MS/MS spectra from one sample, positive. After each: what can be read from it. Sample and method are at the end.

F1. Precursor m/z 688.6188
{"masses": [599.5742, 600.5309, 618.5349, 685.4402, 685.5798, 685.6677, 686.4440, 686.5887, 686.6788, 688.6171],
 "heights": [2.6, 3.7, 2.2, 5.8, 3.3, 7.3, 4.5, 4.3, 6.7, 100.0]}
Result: Reads as inorganic or metal-containing ion. This scan alone may not settle the call. It comes off at 460 s.

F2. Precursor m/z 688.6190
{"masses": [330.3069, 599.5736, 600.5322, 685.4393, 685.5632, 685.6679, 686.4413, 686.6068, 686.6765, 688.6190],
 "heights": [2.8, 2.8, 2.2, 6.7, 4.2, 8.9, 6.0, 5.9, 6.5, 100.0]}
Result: Reads as inorganic or metal-containing ion. This scan alone may not settle the call. It comes off at 461 s.

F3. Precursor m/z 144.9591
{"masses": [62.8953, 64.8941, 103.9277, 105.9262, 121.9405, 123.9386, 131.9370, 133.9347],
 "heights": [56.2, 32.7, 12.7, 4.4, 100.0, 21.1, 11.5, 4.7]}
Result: Reads as inorganic or metal-containing ion. It comes off at 463 s.

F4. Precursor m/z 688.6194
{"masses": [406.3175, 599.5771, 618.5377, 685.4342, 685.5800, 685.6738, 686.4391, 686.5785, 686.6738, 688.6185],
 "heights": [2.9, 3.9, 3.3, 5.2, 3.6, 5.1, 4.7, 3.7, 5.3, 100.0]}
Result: Reads as inorganic or metal-containing ion. This scan alone may not settle the call. It comes off at 463 s.

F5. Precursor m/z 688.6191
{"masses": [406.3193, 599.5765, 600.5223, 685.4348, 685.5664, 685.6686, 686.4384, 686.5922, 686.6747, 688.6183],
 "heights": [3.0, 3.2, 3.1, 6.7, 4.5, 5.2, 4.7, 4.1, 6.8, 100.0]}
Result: Reads as inorganic or metal-containing ion. This scan alone may not settle the call. It comes off at 465 s.

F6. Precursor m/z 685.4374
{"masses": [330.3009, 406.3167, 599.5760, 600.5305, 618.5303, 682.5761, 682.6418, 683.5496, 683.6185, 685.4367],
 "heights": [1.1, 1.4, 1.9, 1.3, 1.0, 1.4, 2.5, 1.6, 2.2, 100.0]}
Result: Ion formula C42H63NaO4P+; adduct and structure open. Another ion of the same compound would help confirm this. It comes off at 474 s.

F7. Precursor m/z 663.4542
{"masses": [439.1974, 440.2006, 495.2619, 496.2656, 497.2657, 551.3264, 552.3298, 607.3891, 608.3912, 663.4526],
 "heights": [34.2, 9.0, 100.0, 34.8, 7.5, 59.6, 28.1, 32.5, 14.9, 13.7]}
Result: Ion formula C42H64O4P+; adduct and structure open. This scan alone may not settle the call. It comes off at 482 s.

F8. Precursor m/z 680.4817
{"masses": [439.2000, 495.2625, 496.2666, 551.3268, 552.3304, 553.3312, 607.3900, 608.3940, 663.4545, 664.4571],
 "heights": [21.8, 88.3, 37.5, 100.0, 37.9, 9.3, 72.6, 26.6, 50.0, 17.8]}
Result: Likely Tris(2,4-di-tert-butylphenyl)phosphate, CC(C)(C)c1ccc(OP(=O)(Oc2ccc(C(C)(C)C)cc2C(C)(C)C)Oc2ccc(C(C)(C)C)cc2C(C)(C)C)c(C(C)(C)C)c1 (C42H63O4P, [M+NH4]+). It comes off at 483 s.

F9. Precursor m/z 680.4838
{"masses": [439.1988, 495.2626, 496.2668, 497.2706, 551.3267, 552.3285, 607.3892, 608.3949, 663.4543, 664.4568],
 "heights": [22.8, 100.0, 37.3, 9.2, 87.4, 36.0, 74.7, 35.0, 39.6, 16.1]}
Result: Best ion formula, uncertain: C42H67NO4P+. This scan alone may not settle the call. It comes off at 486 s.

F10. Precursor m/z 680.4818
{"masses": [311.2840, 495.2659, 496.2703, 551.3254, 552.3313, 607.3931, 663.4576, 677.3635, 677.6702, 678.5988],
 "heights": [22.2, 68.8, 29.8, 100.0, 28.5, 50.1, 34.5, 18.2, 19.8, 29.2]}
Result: Best ion formula, uncertain: C42H67NO4P+. It comes off at 488 s.

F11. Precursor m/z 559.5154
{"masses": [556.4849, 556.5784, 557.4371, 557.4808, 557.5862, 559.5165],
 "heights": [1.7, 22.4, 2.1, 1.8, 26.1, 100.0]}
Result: Reads as inorganic or metal-containing ion. It comes off at 494 s.

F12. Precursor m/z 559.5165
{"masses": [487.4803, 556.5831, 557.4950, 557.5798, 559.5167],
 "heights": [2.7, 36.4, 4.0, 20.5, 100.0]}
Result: Reads as inorganic or metal-containing ion. It comes off at 496 s.

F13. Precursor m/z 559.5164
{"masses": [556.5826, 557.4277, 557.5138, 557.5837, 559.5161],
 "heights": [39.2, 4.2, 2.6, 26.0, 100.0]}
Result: Reads as inorganic or metal-containing ion. It comes off at 497 s.

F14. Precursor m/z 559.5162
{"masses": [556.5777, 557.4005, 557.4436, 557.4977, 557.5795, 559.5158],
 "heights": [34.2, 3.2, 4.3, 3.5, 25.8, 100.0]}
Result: Reads as inorganic or metal-containing ion. It comes off at 499 s.

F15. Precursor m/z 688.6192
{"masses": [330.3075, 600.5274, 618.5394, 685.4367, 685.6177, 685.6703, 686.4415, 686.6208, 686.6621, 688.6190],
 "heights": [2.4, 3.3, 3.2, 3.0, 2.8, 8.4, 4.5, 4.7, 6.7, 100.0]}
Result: Reads as inorganic or metal-containing ion. It comes off at 500 s.

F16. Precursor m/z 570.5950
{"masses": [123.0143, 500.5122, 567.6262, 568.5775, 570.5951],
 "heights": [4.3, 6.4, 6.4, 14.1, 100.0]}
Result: Reads as inorganic or metal-containing ion. It comes off at 503 s.

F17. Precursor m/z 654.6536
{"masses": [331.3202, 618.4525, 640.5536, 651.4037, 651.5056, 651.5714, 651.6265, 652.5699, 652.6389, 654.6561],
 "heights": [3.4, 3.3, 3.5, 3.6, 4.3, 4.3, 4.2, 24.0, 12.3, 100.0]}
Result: Reads as inorganic or metal-containing ion. It comes off at 505 s.

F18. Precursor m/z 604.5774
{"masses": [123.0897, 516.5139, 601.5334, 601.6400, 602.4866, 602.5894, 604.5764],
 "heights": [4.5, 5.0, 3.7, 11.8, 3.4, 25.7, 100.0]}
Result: Reads as inorganic or metal-containing ion. It comes off at 507 s.

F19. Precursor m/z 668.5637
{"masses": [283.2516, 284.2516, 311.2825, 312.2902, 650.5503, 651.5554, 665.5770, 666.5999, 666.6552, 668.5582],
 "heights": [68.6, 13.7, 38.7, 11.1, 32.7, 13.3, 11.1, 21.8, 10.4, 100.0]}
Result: Losses from the precursor: H2O to 650.5503. Candidate ion formulas, none certain: C43H74NO4+, score 0.89. If right, neutral C43H73NO4, [M+H]+. If C43H74NO4+: assigned ions: 650.5503 C43H72NO3+, 312.2902 C19H38NO2+. It comes off at 509 s.

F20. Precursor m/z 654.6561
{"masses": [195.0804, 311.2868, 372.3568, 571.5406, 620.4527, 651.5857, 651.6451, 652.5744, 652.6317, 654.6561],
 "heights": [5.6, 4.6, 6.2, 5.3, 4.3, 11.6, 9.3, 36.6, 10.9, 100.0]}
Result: Reads as inorganic or metal-containing ion. It comes off at 510 s.

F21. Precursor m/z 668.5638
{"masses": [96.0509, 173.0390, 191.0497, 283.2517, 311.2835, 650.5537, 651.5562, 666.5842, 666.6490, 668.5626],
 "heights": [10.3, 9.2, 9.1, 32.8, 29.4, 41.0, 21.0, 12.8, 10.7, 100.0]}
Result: Best ion formula, uncertain: C43H74NO4+. This scan alone may not settle the call. It comes off at 543 s.

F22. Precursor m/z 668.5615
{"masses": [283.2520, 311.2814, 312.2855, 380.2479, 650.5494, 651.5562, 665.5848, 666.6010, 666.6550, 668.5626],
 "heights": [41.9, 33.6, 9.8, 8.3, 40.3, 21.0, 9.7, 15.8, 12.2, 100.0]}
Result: Best ion formula, uncertain: C43H74NO4+. This scan alone may not settle the call. It comes off at 544 s.

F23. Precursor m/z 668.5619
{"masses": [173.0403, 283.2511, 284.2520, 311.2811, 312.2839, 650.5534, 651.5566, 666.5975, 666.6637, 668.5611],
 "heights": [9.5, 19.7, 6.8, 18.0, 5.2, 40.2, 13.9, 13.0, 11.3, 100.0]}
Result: Best ion formula, uncertain: C43H74NO4+. This scan alone may not settle the call. It comes off at 547 s.

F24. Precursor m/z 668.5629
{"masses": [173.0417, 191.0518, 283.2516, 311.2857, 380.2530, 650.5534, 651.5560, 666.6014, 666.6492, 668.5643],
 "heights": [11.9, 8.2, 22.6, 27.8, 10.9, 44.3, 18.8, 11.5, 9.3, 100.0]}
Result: Best ion formula, uncertain: C43H74NO4+. This scan alone may not settle the call. It comes off at 549 s.

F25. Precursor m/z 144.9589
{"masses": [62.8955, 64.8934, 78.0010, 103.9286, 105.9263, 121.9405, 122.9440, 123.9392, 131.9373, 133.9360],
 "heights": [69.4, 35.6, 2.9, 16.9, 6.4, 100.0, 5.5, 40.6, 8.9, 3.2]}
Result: Reads as inorganic or metal-containing ion. It comes off at 559 s.

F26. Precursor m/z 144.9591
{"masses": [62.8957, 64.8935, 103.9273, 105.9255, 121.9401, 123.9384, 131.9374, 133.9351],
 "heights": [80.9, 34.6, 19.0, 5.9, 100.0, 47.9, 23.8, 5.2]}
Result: Reads as inorganic or metal-containing ion. It comes off at 560 s.

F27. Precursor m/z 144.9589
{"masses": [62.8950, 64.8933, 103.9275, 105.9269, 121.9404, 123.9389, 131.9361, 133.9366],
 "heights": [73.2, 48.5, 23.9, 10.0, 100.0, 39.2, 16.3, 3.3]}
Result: Reads as inorganic or metal-containing ion. It comes off at 562 s.

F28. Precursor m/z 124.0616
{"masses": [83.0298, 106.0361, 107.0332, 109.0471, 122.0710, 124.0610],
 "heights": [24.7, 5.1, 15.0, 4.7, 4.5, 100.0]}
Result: Best ion formula, uncertain: C4H6N5+. Possibly formed in the source. It comes off at 567 s.

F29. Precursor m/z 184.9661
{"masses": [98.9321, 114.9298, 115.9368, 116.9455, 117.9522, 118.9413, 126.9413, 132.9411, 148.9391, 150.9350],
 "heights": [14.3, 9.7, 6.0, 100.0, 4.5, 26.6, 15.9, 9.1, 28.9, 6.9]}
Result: Reads as inorganic or metal-containing ion. It comes off at 582 s.

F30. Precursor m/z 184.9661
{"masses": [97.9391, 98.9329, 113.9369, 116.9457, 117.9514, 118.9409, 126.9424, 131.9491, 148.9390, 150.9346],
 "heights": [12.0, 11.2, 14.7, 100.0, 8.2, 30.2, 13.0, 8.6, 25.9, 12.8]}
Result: Reads as inorganic or metal-containing ion. It comes off at 589 s.

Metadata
Acquired on: impact HD
Sample: run type: blank
Study: Moorena bouillonii extracts
